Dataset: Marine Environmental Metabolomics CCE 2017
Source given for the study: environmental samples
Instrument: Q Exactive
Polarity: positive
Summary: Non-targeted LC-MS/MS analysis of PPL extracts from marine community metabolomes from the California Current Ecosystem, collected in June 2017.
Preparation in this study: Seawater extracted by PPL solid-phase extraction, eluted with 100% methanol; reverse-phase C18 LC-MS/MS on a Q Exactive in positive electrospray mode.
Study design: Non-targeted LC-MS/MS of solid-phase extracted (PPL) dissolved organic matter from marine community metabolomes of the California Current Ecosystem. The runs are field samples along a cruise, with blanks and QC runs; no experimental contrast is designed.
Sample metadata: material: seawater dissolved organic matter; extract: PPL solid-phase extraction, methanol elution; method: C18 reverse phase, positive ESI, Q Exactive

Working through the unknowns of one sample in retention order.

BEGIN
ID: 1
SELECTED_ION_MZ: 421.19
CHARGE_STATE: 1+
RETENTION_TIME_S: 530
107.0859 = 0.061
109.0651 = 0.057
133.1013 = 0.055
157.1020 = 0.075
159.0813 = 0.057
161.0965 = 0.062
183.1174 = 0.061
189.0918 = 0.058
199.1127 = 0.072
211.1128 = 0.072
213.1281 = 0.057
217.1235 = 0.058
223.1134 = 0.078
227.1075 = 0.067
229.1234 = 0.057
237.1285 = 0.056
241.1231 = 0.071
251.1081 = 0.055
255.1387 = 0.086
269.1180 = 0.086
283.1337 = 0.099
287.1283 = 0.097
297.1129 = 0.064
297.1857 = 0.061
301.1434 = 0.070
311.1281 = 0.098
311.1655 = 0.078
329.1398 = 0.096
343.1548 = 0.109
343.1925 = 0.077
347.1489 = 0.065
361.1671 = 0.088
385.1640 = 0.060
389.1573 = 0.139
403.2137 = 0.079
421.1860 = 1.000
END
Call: Probably not a sample metabolite as such: calcium adduct ion, CaC18H36NO5Cl+. (p = 0.57)

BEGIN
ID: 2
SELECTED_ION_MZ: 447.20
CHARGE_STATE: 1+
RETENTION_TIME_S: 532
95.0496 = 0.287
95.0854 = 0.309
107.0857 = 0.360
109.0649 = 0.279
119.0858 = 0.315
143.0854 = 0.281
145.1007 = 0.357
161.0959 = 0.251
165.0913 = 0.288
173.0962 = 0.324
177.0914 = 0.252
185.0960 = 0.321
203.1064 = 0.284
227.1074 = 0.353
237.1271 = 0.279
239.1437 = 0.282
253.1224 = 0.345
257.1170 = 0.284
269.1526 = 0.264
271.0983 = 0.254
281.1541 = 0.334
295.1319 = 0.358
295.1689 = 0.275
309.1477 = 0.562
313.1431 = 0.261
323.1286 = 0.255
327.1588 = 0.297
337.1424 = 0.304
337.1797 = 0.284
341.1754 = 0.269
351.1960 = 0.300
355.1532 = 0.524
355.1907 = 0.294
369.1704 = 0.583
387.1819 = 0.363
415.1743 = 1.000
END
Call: Small ions: 145.1007 C11H13+, 143.0854 C11H11+, 119.0858 C9H11+, 107.0857 C8H11+, 95.0854 C7H11+, 95.0496 C6H7O+. No confident formula. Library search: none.

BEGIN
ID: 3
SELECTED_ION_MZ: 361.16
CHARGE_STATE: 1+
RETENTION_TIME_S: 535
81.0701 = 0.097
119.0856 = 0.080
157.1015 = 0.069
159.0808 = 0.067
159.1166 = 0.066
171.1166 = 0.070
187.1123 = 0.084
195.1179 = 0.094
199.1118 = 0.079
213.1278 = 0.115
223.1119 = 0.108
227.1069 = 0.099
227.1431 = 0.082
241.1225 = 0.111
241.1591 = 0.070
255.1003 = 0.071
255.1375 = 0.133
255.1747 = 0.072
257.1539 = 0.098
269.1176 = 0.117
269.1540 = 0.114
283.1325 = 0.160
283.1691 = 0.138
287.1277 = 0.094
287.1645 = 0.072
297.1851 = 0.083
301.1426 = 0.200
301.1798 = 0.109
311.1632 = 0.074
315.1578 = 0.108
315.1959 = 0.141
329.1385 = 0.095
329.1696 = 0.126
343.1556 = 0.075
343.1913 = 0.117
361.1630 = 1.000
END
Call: Probably not a sample metabolite as such: calcium adduct ion, CaC15H31NO4S+. (p = 0.51)

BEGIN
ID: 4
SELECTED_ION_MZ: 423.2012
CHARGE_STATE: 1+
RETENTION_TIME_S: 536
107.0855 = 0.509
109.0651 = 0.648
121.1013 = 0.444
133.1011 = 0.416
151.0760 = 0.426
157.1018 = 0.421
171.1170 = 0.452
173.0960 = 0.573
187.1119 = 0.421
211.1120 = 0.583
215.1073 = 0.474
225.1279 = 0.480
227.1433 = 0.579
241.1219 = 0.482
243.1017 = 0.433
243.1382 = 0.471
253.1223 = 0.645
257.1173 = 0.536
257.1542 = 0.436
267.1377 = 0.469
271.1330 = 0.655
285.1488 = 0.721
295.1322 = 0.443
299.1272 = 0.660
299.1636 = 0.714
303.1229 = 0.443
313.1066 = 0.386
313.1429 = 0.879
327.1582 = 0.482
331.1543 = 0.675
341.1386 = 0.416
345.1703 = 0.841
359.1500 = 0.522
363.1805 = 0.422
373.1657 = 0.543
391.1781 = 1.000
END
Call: Small ions: 171.1170 C13H15+, 133.1011 C10H13+, 121.1013 C9H13+, 109.0651 C7H9O+, 107.0855 C8H11+. No confident formula. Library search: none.

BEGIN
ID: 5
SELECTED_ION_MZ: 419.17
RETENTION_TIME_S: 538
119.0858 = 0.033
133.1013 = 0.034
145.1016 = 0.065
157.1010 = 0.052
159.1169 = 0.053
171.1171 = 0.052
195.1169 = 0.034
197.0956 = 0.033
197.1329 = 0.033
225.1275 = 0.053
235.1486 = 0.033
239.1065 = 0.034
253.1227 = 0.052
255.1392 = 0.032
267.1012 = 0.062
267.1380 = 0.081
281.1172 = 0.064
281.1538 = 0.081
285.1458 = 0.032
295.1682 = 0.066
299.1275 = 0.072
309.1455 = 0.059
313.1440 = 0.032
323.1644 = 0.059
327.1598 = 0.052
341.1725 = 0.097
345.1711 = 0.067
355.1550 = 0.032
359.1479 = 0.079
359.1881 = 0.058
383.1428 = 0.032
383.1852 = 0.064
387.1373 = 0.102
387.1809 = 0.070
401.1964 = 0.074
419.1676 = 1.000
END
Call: Probably not a sample metabolite as such: calcium adduct ion, CaC16H31N2O8+. (p = 0.60)

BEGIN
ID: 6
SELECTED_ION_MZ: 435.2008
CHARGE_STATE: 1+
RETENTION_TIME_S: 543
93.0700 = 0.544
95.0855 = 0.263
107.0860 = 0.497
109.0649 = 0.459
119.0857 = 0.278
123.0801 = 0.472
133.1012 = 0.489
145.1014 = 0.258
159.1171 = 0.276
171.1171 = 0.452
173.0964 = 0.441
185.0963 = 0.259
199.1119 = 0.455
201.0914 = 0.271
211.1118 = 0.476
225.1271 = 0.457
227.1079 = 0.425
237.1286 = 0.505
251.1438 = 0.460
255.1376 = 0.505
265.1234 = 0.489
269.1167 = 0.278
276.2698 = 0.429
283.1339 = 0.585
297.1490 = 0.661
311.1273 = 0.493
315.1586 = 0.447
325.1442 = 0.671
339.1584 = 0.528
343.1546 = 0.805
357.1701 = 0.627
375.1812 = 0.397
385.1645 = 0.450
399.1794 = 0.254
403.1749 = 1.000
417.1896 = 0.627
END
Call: Small ions: 171.1171 C13H15+, 159.1171 C12H15+, 145.1014 C11H13+, 133.1012 C10H13+, 119.0857 C9H11+, 107.0860 C8H11+, 95.0855 C7H11+, 93.0700 C7H9+. No confident formula. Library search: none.

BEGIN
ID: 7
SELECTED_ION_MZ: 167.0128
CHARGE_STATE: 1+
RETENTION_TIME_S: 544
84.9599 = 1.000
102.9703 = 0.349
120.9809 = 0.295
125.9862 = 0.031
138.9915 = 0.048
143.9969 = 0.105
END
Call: Reads as inorganic or metal-containing ion. (p = 0.80)

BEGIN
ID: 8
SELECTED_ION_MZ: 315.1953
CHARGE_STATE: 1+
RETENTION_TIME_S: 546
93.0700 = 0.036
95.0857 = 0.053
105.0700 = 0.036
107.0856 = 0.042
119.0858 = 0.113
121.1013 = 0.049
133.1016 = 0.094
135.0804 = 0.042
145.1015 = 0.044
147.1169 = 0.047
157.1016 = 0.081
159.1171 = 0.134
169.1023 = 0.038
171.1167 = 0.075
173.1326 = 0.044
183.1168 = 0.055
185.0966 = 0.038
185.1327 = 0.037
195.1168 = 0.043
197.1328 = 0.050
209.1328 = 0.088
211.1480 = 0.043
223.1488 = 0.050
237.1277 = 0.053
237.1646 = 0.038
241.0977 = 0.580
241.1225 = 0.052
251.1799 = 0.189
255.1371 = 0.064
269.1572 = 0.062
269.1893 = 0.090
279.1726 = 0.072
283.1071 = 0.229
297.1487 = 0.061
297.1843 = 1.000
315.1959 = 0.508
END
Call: Small ions: 171.1167 C13H15+, 159.1171 C12H15+, 133.1016 C10H13+, 119.0858 C9H11+, 95.0857 C7H11+. No confident formula. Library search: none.
